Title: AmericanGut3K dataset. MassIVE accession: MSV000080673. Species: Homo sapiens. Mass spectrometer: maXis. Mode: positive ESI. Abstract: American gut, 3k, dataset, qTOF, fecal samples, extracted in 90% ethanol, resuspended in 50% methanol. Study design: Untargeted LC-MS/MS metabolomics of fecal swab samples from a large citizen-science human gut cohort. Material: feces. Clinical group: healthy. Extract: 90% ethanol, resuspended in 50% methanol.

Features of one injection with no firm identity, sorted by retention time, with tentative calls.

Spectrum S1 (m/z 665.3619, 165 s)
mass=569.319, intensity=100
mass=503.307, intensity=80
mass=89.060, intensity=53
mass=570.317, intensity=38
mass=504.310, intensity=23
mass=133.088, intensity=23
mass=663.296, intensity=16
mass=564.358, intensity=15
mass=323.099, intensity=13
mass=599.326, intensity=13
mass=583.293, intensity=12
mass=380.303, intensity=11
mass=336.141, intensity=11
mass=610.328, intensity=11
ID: Precursor loses C6H10O5 to 503.307. Small ions: 89.060 C4H9O2+.

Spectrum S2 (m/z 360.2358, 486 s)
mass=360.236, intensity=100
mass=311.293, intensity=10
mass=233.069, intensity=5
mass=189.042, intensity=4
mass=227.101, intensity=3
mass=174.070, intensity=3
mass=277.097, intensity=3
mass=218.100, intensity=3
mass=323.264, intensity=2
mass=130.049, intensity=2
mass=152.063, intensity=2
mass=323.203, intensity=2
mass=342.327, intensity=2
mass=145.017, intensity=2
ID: Not annotated.

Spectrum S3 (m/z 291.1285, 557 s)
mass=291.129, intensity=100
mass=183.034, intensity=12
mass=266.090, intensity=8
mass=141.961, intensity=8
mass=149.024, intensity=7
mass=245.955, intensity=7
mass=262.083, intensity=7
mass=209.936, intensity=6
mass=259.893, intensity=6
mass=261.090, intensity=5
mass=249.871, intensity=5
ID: Tentative composition C20H20P+.

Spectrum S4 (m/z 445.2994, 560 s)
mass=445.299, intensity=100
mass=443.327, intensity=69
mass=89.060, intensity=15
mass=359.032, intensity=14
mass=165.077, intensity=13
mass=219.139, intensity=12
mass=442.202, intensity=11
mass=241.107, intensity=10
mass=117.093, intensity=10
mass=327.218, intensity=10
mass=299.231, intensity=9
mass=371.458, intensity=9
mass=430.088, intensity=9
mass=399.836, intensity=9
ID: Small ions: 89.060 C4H9O2+.

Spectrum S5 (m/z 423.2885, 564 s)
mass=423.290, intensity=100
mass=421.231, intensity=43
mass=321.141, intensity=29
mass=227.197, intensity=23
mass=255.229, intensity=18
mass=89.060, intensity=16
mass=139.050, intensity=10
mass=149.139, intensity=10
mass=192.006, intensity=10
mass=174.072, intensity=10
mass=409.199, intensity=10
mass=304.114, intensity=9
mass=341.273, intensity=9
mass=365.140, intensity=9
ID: Small ions: 149.139 C5H17N4O+, 139.050 C6H7N2O2+, 89.060 C4H9O2+.

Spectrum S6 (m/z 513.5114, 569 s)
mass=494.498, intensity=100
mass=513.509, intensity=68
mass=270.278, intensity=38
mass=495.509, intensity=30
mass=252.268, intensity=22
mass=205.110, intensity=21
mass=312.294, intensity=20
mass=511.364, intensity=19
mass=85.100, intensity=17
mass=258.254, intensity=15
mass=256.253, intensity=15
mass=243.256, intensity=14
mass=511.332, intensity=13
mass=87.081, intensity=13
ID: Small ions: 87.081 C5H11O+, 85.100 C6H13+.
